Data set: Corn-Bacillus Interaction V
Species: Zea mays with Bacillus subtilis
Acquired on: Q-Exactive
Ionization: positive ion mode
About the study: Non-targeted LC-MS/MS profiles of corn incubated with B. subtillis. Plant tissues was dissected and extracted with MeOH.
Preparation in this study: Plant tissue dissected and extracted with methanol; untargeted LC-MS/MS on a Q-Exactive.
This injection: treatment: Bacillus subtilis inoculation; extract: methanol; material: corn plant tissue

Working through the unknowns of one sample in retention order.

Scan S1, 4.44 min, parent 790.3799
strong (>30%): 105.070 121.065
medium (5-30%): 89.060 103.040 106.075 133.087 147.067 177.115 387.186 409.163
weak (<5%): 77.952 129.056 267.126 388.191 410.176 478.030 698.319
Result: Likely formula C22H26O6 ([2M+NH4]+, ion C44H56NO12+). This ion alone may not settle the call.
Peaks: 103.040 C4H7O3+ | 105.070 C8H9+ | 121.065 C8H9O+ | 387.186 C15H31O11+

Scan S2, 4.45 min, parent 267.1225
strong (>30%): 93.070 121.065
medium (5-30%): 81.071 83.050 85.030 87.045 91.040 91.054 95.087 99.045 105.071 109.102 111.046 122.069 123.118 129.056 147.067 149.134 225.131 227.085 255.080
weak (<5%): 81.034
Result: Ion formula C14H19O5+; adduct and structure open. This scan alone may not settle the call.
Peaks: 81.034 C5H5O+ loss of C9H14O4 | 81.071 C6H9+ loss of C8H10O5 | 83.050 C5H7O+ loss of C9H12O4 | 87.045 C4H7O2+ loss of C10H12O3 | 91.040 C3H7O3+ loss of C11H12O2 | 91.054 C7H7+ loss of C7H12O5 | 93.070 C7H9+ loss of C7H10O5 | 99.045 C5H7O2+ loss of C9H12O3 | 105.071 C8H9+ loss of C6H10O5 | 109.102 C8H13+ loss of C6H6O5 | 121.065 C8H9O+ loss of C6H10O4 | 123.118 C9H15+ loss of C5H4O5

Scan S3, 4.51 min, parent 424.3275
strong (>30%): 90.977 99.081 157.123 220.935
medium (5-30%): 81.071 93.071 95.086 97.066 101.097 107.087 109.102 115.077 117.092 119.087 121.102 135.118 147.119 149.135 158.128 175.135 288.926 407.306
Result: [M+NH4]+ of C21H42O7; best candidate, uncertain: C=CCOCC(C)OCC(C)OCC(C)OCC(C)OCC(C)OCC(C)O.
Peaks: 81.071 C6H9+ | 93.071 C7H9+ | 95.086 C7H11+ | 97.066 C6H9O+ | 99.081 C6H11O+ | 101.097 C6H13O+ | 107.087 C8H11+ | 109.102 C8H13+ | 121.102 C9H13+ | 157.123 C9H17O2+ | 175.135 C12H17N+•
Candidates for C21H42O7 [M+NH4]+, with the chance of each: C=CCOCC(C)OCC(C)OCC(C)OCC(C)OCC(C)OCC(C)O, p=0.63 | other, p=0.37

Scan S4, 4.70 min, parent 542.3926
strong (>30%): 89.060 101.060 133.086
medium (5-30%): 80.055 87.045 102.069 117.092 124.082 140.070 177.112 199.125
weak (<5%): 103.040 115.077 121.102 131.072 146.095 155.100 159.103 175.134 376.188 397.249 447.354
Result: Ion formula probably C26H56NO10+.
Peaks: 87.045 C4H7O2+ | 89.060 C4H9O2+ | 101.060 C5H9O2+ | 133.086 C6H13O3+ | 177.112 C8H17O4+

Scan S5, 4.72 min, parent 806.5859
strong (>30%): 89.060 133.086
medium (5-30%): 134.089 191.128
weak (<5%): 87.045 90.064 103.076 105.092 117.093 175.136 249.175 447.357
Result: Fragments with one fitting formula: 133.086 C6H13O3+, 89.060 C4H9O2+. Possible markers: 133.086 (polyethylene glycol unit), 89.060 (polyethylene glycol unit).

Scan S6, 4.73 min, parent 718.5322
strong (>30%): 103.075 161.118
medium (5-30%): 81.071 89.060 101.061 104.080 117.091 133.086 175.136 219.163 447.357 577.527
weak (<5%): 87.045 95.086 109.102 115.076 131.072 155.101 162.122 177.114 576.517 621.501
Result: Likely formula C35H72O13 ([M+NH4]+, ion C35H76NO13+).
Peaks: 81.071 C6H9+ | 89.060 C4H9O2+ | 103.075 C5H11O2+ | 115.076 C6H11O2+ | 117.091 C6H13O2+ | 133.086 C6H13O3+ | 161.118 C8H17O3+
Candidates for C35H72O13 [M+NH4]+, with the chance of each: CC(O)COC(C)COC(C)COC(C)COC(C)COC(C)COC(C)COC(C)COC(C)COC(C)COC(C)COCCO (in silico), p=0.13 | CC(CO)OCC(C)OCC(C)OCC(C)OCC(C)OCC(C)OCC(C)OCC(C)OCC(C)OCC(C)OCC(C)OCCO (in silico), p=0.05 | other, p=0.82

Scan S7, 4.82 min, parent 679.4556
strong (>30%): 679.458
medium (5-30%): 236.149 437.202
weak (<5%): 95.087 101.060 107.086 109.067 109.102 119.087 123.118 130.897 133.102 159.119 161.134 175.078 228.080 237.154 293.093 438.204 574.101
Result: Fragments with one fitting formula: 133.102 C10H13+, 109.102 C8H13+, 107.086 C8H11+, 101.060 C5H9O2+.

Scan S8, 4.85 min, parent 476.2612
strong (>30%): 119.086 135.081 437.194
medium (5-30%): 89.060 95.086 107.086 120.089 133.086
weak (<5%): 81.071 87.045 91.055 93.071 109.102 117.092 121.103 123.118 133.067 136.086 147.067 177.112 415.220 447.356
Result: Fragments with one fitting formula: 135.081 C9H11O+, 133.086 C6H13O3+, 119.086 C9H11+, 107.086 C8H11+, 95.086 C7H11+, 89.060 C4H9O2+. Possible markers: 89.060 (polyethylene glycol unit).
